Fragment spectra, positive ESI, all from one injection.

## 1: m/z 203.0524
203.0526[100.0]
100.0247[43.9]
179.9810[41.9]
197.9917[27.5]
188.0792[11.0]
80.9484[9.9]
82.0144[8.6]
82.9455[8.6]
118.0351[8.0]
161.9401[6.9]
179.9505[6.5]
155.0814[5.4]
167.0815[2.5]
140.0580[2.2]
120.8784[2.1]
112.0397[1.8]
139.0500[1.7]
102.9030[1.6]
Best ion formula, uncertain: C6H12NaO6+. This scan alone may not settle the call. RT 0.6 min.

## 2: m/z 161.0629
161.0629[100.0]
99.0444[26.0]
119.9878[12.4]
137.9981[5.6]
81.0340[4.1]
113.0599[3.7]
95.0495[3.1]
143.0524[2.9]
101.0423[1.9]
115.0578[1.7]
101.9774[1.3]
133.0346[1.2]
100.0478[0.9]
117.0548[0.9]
Best ion formula, uncertain: C7H13O2S+. This ion alone may not settle the call. RT 0.6 min.
Peak assignments: 161.0629 = C7H13O2S+ precursor; 143.0524 = C7H11OS+ (loss of H2O); 115.0578 = C6H11S+ (loss of CH2O2); 113.0599 = C6H9O2+ (loss of CH4S); 101.0423 = C5H9S+ (loss of C2H4O2); 99.0444 = C5H7O2+ (loss of C2H6S); 95.0495 = C6H7O+ (loss of CH6OS); 81.0340 = C5H5O+ (loss of C2H8OS)

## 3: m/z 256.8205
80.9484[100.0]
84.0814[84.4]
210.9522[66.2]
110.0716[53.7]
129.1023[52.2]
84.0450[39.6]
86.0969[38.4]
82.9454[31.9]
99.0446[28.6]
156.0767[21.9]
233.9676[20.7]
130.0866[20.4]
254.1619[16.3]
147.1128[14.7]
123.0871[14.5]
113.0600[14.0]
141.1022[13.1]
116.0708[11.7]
Reads as inorganic or metal-containing ion. This scan alone may not settle the call. RT 0.6 min.

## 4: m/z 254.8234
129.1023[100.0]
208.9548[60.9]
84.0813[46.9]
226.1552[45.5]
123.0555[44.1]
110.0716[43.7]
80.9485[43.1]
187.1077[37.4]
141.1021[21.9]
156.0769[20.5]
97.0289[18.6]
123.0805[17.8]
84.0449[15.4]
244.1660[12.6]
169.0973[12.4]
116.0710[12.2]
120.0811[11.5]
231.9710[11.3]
Reads as inorganic or metal-containing ion. This scan alone may not settle the call. RT 0.6 min.

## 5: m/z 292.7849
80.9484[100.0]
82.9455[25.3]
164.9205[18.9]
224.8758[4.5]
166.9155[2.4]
Reads as inorganic or metal-containing ion. RT 0.7 min.

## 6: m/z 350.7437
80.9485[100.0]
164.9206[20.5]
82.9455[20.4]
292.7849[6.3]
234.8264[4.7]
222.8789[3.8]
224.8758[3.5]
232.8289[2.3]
Reads as inorganic or metal-containing ion. RT 0.7 min.

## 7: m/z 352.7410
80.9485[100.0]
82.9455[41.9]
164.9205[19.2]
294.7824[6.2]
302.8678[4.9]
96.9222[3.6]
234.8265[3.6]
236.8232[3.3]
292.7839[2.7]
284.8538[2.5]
Reads as inorganic or metal-containing ion. RT 0.8 min.

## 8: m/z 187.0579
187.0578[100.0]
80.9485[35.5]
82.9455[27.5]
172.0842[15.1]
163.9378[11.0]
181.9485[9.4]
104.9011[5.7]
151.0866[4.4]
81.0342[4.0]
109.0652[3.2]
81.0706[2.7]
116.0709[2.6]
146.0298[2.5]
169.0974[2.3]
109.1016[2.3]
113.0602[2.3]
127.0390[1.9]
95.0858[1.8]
Best ion formula, uncertain: C6H12NaO5+. The call may need more than this one scan. RT 0.8 min.

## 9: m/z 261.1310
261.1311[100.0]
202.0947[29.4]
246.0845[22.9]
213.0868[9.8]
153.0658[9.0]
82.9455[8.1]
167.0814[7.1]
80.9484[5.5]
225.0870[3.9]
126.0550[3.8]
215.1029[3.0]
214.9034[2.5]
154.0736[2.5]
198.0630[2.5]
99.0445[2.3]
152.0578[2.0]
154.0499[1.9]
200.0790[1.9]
Composition C10H22NaO6+; not identified further. This ion alone may not settle the call. RT 0.8 min.

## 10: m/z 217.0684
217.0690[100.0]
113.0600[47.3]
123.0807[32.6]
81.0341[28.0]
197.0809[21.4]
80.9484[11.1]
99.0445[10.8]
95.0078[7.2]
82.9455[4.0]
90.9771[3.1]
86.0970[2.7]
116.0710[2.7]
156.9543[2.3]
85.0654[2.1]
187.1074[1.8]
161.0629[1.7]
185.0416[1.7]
Best ion formula, uncertain: C7H14NaO6+. This scan alone may not settle the call. RT 0.9 min.
Peak assignments: 217.0690 = C7H14NaO6+ precursor; 113.0600 = C6H9O2+; 99.0445 = C5H7O2+; 85.0654 = C5H9O+; 81.0341 = C5H5O+

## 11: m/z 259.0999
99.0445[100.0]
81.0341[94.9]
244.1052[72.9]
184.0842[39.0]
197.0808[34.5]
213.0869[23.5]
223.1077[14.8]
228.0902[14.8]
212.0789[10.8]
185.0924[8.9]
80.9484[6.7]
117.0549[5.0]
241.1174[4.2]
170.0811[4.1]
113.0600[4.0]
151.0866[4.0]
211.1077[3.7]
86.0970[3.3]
Fragments with one fitting formula: 117.0549 C5H9O3+, 99.0445 C5H7O2+, 81.0341 C5H5O+. RT 0.9 min.

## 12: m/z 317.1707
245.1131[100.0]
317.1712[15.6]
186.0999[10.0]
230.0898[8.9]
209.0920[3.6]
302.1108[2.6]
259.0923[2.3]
C14H25N2O6+; most likely C14H24N2O6 as [M+H]+. No structure assigned. Class: Carboxylic acids and derivatives. RT 0.9 min.
Peak assignments: 317.1712 = C14H25N2O6+ precursor; 245.1131 = C10H17N2O5+ (loss of C4H8O)

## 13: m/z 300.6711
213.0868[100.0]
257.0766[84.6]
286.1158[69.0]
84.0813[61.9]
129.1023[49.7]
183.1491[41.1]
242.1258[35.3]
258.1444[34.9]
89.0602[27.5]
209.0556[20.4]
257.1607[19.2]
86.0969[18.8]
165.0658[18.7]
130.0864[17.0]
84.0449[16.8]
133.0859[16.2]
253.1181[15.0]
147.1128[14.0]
Fragments with one fitting formula: 89.0602 C4H9O2+, 86.0969 C5H12N+, 84.0813 C5H10N+, 84.0449 C4H6NO+. Often a marker: 89.0602 (polyethylene glycol unit), 86.0969 (leucine or isoleucine immonium), 84.0813 (lysine or pipecolate immonium); isomers are possible. RT 0.9 min.

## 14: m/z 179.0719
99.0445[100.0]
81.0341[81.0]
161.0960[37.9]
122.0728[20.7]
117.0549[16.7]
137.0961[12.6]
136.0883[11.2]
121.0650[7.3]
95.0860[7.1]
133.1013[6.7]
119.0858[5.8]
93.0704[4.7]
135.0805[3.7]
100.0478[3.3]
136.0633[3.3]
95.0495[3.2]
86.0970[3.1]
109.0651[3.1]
Fragments with one fitting formula: 121.0650 C8H9O+, 119.0858 C9H11+, 117.0549 C5H9O3+, 99.0445 C5H7O2+, 81.0341 C5H5O+. RT 1.0 min.

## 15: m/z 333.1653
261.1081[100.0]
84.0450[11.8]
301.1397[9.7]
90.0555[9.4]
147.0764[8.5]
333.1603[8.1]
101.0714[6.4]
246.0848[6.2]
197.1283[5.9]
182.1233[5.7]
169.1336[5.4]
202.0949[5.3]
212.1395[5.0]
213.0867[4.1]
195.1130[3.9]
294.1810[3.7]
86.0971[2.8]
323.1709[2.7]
Best ion formula, uncertain: C14H25N2O7+. This ion alone may not settle the call. RT 1.0 min.
Peak assignments: 301.1397 = C13H21N2O6+ (loss of CH4O); 261.1081 = C10H17N2O6+ (loss of C4H8O); 213.0867 = C9H13N2O4+; 197.1283 = C10H17N2O2+; 169.1336 = C9H17N2O+; 147.0764 = C5H11N2O3+; 101.0714 = C4H9N2O+; 90.0555 = C3H8NO2+; 84.0450 = C4H6NO+

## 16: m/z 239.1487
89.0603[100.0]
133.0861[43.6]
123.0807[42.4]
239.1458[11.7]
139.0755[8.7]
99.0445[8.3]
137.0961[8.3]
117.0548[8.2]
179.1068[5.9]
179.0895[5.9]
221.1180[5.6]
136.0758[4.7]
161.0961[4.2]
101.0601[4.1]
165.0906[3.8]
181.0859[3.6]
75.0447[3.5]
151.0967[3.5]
[M+H]+ of C10H22O6; best candidate, uncertain: pentaethylene glycol, OCCOCCOCCOCCOCCO. RT 1.0 min.
Chance of each structure for C10H22O6 [M+H]+: pentaethylene glycol, OCCOCCOCCOCCOCCO (60%); other (40%)
Peak assignments: 139.0755 = C8H11O2+; 117.0548 = C5H9O3+; 101.0601 = C5H9O2+; 99.0445 = C5H7O2+; 89.0603 = C4H9O2+

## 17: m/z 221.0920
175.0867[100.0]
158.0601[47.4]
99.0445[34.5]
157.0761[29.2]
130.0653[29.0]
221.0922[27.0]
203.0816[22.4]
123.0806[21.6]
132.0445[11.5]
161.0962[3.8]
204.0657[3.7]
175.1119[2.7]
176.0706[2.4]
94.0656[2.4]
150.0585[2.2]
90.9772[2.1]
[M+H]+ of C11H12N2O3; best candidate, uncertain: Oxindolylalanine, NC(CC1C(=O)Nc2ccccc21)C(=O)O. RT 1.0 min.
Chance of each structure for C11H12N2O3 [M+H]+: Oxindolylalanine, NC(CC1C(=O)Nc2ccccc21)C(=O)O (61%); O=C(O)C1CC2c3ccccc3NOC2N1 (4%); 2-(3-amino-2-oxo-3,4-dihydro-1H-quinolin-4-yl)acetic acid, NC1C(=O)Nc2ccccc2C1CC(=O)O (4%); O=C(O)C1CC2(O)c3ccccc3NC2N1 (3%); other (28%)
Peak assignments: 221.0922 = C11H13N2O3+ precursor; 203.0816 = C11H11N2O2+ (loss of H2O); 175.0867 = C10H11N2O+ (loss of CH2O2); 158.0601 = C10H8NO+ (loss of CH5NO2); 157.0761 = C10H9N2+ (loss of CH2O2 + H2O); 132.0445 = C8H6NO+ (loss of C3H7NO2); 130.0653 = C9H8N+ (loss of C2H5NO3); 99.0445 = C5H7O2+

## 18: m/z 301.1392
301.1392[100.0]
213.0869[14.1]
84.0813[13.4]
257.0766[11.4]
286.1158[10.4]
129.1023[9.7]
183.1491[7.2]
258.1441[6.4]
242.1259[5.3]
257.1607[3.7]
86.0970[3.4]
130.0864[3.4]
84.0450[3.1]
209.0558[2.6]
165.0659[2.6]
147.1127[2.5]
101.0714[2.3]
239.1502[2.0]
C13H21N2O6+; most likely C13H20N2O6 as [M+H]+. No structure assigned. This scan alone may not settle the call. RT 1.0 min.
Peak assignments: 301.1392 = C13H21N2O6+ precursor; 286.1158 = C12H18N2O6+•; 257.0766 = C10H13N2O6+ (loss of C3H8); 242.1259 = C11H18N2O4+•; 213.0869 = C9H13N2O4+ (loss of C4H8O2); 183.1491 = C10H19N2O+; 165.0659 = C8H9N2O2+; 130.0864 = C6H12NO2+; 129.1023 = C6H13N2O+; 101.0714 = C4H9N2O+; 86.0970 = C5H12N+; 84.0813 = C5H10N+; 84.0450 = C4H6NO+

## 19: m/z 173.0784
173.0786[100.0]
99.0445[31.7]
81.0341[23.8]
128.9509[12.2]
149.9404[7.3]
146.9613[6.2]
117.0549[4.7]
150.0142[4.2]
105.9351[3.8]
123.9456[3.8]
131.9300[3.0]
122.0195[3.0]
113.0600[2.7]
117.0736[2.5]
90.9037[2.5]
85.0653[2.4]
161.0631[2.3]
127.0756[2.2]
Best ion formula, uncertain: C6H14NaO4+. This scan alone may not settle the call. RT 1.0 min.
Peak assignments: 173.0786 = C6H14NaO4+ precursor; 117.0549 = C5H9O3+ (loss of CH5NaO); 113.0600 = C6H9O2+ (loss of H5NaO2); 99.0445 = C5H7O2+ (loss of CH7NaO2); 85.0653 = C5H9O+ (loss of CH5NaO3); 81.0341 = C5H5O+ (loss of CH9NaO3)

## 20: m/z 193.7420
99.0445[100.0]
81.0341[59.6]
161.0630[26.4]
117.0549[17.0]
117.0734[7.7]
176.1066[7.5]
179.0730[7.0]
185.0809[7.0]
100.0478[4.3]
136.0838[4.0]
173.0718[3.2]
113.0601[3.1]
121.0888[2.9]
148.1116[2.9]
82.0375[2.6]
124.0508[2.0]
Unassigned. RT 1.1 min.

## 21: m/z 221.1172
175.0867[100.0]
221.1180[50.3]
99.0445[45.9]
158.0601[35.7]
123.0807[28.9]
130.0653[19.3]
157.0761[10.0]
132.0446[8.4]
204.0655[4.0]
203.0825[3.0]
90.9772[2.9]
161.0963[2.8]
C13H17O3+; most likely C13H16O3 as [M+H]+. No structure assigned. Some main peaks are unassigned, so the spectrum may be mixed. RT 1.2 min.

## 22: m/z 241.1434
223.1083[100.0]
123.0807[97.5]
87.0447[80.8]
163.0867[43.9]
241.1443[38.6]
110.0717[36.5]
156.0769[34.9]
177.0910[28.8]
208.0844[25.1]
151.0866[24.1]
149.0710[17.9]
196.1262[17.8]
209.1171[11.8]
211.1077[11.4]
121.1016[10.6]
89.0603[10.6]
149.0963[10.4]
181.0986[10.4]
C13H21O4+; most likely C13H20O4 as [M+H]+. No structure assigned. RT 1.2 min.

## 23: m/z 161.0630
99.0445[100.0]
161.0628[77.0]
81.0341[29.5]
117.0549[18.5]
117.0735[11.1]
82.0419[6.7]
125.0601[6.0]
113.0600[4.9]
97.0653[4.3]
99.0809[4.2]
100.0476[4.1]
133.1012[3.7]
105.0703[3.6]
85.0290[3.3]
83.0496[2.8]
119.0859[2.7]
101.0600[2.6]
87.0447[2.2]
Mass differences fit CO2 to 117.0735. Ranked ion formulas (unconfirmed): C7H13O2S+, score 0.86. Assuming C7H13O2S+: fragments: 125.0601 C7H9O2+, 117.0735 C6H13S+, 113.0600 C6H9O2+, 99.0809 C6H11O+, 99.0445 C5H7O2+, 97.0653 C6H9O+, 81.0341 C5H5O+. RT 1.2 min.

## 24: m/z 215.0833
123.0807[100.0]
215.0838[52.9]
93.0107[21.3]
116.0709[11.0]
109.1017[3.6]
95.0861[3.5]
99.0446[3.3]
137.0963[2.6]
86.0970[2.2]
Fragments with one fitting formula: 116.0709 C5H10NO2+. RT 1.3 min.

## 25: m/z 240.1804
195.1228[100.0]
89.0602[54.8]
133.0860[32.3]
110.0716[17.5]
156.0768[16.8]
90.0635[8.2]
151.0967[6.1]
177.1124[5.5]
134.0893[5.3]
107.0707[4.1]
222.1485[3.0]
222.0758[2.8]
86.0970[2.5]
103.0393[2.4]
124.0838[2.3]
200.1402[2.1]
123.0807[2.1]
Likely 3,6,9,12-Tetraoxatetradecan-1-ol, CCOCCOCCOCCOCCO (C10H22O5, [M+NH4]+). Class: Organooxygen compounds. RT 1.3 min.
Chance of each structure for C10H22O5 [M+NH4]+: 3,6,9,12-Tetraoxatetradecan-1-ol, CCOCCOCCOCCOCCO (71%); other (29%)
Peak assignments: 195.1228 = C8H19O5+ (loss of C2H7N); 177.1124 = C8H17O4+ (loss of C2H9NO); 151.0967 = C6H15O4+ (*OCCOCCOCCO); 107.0707 = C4H11O3+ (*OCCOCCO); 89.0602 = C4H9O2+

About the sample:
Source given for the study: environmental samples
MS platform: Q Exactive
Material: seawater dissolved organic matter
Extract: PPL solid-phase extraction
Dataset: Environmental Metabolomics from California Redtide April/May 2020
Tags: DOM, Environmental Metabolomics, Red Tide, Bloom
